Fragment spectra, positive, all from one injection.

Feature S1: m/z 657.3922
84.0804 5 C5H10N+
120.0796 5
126.0543 3
129.1004 10
136.0748 7 C8H10NO+
143.1151 2
167.1177 2
169.1323 3
171.1489 8 C9H19N2O+
172.1496 3
173.1280 5 C8H17N2O2+
183.1488 2
187.1074 4
187.1510 2
189.0894 3
195.1104 5
197.1285 6 C10H17N2O2+
199.1069 2
199.1428 17
199.1780 4
200.1459 4
201.1210 4
211.1080 2
226.1585 3
229.1530 2
244.1255 4
263.1373 54
264.1406 9
296.1929 3
298.2122 4
360.1903 100 C19H26N3O4+
361.1928 24
362.1966 5
395.2619 3
459.2601 6 C24H35N4O5+
657.3882 3
Interpretation: Tentatively CC(C)C(N)C(=O)NC(C(=O)NC(C(=O)N1CCCC1C(=O)N1CCCC1C(=O)NC(Cc1ccccc1)C(=O)O)C(C)C)C(C)C or a related isomer (C34H52N6O7, [M+H]+). Class: Polypeptides. Confidence 0.70. Observed at 3.8 min.
Ranked candidates for C34H52N6O7 [M+H]+: CC(C)C(N)C(=O)NC(C(=O)NC(C(=O)N1CCCC1C(=O)N1CCCC1C(=O)NC(Cc1ccccc1)C(=O)O)C(C)C)C(C)C, p=70% | something else, p=30%

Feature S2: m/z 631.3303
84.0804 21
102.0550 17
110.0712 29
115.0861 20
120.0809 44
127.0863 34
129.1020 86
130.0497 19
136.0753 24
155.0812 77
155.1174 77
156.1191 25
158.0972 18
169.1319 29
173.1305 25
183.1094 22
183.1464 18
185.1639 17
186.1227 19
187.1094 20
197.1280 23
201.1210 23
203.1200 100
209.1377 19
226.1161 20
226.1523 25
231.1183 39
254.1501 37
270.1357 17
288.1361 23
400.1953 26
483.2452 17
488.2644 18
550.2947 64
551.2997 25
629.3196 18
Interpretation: Small ions: 158.0972 C11H12N+, 130.0497 C5H8NO3+, 120.0809 C8H10N+, 115.0861 C5H11N2O+, 102.0550 C4H8NO2+, 84.0804 C5H10N+. Commonly read as 120.0809 (phenylalanine immonium), 84.0804 (lysine or pipecolate immonium), though other structures fit. Observed at 3.8 min.

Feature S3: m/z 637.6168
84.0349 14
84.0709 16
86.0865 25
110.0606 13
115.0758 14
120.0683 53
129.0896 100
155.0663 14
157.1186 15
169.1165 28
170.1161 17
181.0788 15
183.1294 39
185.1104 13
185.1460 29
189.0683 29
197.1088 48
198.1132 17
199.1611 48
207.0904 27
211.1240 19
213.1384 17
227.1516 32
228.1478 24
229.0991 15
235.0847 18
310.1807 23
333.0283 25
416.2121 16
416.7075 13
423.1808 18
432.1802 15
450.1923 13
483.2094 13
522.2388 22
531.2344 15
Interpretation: Small ions: 115.0758 C6H11O2+, 110.0606 C6H8NO+. Observed at 3.9 min.

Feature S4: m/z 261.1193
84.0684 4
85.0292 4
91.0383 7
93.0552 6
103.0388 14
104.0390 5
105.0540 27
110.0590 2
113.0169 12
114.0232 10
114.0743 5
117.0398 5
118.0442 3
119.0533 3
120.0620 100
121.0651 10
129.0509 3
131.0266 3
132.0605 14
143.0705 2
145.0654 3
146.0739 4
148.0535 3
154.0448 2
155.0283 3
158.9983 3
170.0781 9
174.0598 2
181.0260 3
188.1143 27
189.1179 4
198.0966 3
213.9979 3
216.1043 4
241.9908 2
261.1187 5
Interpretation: Small ions: 105.0540 C4H9O3+, 103.0388 C4H7O3+, 93.0552 C3H9O3+, 91.0383 C3H7O3+. Observed at 3.9 min.

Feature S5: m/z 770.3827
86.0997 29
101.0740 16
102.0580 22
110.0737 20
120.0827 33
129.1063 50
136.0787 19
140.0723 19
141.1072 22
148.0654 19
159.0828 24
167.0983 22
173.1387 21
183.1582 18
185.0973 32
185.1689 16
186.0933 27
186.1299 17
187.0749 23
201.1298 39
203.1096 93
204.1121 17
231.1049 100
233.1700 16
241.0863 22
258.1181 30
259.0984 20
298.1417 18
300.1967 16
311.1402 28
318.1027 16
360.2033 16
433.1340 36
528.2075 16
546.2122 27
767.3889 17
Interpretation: Small ions: 173.1387 C7H17N4O+. Observed at 4.1 min.

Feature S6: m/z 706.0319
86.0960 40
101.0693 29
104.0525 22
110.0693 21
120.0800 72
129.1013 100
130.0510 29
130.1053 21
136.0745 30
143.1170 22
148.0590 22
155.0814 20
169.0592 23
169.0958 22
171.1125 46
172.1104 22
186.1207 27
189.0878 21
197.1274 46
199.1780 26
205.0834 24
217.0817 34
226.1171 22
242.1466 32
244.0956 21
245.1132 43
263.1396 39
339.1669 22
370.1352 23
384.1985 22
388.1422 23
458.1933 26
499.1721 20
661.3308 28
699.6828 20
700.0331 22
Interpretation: Small ions: 120.0800 C8H10N+, 86.0960 C5H12N+. Commonly read as 120.0800 (phenylalanine immonium), 86.0960 (leucine or isoleucine immonium), though other structures fit. Observed at 4.1 min.

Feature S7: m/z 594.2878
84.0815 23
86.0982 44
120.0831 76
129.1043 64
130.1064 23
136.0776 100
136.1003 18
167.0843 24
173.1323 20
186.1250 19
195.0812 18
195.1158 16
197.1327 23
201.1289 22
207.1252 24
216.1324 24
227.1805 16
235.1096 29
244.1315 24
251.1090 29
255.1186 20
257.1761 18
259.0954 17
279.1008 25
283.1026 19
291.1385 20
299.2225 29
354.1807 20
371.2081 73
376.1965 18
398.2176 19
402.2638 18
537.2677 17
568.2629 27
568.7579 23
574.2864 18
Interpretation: Small ions: 173.1323 C13H17+, 84.0815 C5H10N+. Commonly read as 84.0815 (lysine or pipecolate immonium), though other structures fit. Observed at 4.2 min.

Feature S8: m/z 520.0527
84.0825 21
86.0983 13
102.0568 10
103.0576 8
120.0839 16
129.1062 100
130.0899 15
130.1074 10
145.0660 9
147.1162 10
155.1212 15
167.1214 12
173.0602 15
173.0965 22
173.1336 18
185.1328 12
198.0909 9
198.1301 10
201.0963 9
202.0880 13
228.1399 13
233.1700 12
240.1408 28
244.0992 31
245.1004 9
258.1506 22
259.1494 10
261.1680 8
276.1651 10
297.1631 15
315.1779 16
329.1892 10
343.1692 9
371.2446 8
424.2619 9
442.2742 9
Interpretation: Small ions: 147.1162 C11H15+. Observed at 4.2 min.

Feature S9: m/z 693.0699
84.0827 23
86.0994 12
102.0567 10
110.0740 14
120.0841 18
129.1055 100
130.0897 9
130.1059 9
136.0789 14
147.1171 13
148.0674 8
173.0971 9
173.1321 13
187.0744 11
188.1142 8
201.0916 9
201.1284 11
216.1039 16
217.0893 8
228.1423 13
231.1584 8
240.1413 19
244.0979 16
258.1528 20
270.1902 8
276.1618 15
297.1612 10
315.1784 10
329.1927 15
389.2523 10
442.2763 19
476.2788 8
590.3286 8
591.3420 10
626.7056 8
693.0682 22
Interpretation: Small ions: 173.1321 C13H17+, 147.1171 C11H15+. Observed at 4.2 min.

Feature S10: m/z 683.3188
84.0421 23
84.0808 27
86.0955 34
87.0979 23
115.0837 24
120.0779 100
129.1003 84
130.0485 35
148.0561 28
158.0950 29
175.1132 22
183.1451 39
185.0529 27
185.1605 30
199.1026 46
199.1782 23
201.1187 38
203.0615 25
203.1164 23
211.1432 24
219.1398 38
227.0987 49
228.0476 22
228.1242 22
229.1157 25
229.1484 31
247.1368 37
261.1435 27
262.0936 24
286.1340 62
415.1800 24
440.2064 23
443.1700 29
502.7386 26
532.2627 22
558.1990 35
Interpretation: Small ions: 86.0955 C5H12N+, 84.0808 C5H10N+. Commonly read as 86.0955 (leucine or isoleucine immonium), 84.0808 (lysine or pipecolate immonium), though other structures fit. Observed at 4.2 min.

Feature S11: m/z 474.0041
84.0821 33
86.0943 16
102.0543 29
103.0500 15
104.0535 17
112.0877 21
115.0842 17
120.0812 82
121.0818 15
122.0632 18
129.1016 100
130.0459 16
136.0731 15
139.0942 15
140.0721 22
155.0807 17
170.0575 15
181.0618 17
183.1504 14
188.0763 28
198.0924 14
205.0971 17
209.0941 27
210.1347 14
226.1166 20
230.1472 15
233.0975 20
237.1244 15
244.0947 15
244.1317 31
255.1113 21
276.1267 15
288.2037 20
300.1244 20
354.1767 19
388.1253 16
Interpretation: Small ions: 120.0812 C8H10N+, 103.0500 C3H7N2O2+, 102.0543 C4H8NO2+. Commonly read as 120.0812 (phenylalanine immonium), though other structures fit. Observed at 4.3 min.

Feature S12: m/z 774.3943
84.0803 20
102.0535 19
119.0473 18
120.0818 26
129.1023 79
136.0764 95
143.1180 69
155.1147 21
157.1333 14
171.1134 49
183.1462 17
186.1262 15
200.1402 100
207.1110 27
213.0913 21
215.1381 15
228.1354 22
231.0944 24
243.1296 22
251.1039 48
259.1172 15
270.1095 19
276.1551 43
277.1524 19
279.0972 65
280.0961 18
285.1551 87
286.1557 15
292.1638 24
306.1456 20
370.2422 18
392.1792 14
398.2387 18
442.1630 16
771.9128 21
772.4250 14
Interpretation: Small ions: 143.1180 C7H15N2O+, 136.0764 C8H10NO+, 129.1023 C6H13N2O+, 84.0803 C5H10N+. Commonly read as 136.0764 (tyrosine immonium), 84.0803 (lysine or pipecolate immonium), though other structures fit. Observed at 4.4 min.

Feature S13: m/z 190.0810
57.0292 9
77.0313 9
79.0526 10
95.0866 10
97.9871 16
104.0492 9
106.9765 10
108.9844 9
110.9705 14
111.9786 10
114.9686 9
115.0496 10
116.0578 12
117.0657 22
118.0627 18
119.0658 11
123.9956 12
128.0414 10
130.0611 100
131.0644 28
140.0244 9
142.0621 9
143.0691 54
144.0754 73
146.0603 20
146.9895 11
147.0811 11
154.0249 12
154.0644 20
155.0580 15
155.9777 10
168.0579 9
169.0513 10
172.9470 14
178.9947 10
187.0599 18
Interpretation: Neutral losses: CH2O2 to 144.0754, C2H5NO2 to 115.0496. Small ions: 117.0657 C4H9N2O2+, 115.0496 C4H7N2O2+. Observed at 4.4 min.

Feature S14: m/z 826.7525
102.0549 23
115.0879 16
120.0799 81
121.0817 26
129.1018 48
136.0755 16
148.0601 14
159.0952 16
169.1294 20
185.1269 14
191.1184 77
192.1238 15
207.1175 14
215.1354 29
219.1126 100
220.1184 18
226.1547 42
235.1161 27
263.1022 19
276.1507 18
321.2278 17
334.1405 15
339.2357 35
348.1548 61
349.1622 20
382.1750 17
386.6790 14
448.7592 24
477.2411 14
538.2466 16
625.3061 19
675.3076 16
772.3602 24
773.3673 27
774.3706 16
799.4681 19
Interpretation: Small ions: 120.0799 C8H10N+, 102.0549 C4H8NO2+. Commonly read as 120.0799 (phenylalanine immonium), though other structures fit. Observed at 4.5 min.

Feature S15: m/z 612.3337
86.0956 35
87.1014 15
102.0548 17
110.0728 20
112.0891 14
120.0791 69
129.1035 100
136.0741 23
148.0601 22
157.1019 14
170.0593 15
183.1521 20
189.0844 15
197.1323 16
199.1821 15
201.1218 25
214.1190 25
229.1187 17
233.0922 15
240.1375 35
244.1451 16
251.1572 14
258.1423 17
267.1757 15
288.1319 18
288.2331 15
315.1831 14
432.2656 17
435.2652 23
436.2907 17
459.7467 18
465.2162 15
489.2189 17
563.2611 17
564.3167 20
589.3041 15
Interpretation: Small ions: 157.1019 C12H13+, 102.0548 C4H8NO2+, 86.0956 C5H12N+. Commonly read as 86.0956 (leucine or isoleucine immonium), though other structures fit. Observed at 4.5 min.

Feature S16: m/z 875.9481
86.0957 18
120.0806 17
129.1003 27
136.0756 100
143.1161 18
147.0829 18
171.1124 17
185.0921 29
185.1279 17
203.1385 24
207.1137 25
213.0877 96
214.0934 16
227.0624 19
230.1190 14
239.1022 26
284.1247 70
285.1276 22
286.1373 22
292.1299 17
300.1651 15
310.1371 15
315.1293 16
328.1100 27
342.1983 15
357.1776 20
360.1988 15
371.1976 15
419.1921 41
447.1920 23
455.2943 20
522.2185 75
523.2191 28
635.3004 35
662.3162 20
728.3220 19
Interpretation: Small ions: 120.0806 C8H10N+, 86.0957 C5H12N+. Commonly read as 120.0806 (phenylalanine immonium), 86.0957 (leucine or isoleucine immonium), though other structures fit. Observed at 4.6 min.

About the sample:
The study covers: Staphylococcus aureus, Staphylococcus haemolyticus, Acinetobacter pittii, Pantoea conspicua
Instrument: maXis
Material: bacterial isolate extract
Method: C18 reversed phase, positive mode, maXis Impact
Extract: 50% methanol
Project: Metabolome vs Metagenome Project
Keywords: Bacteria, ISS
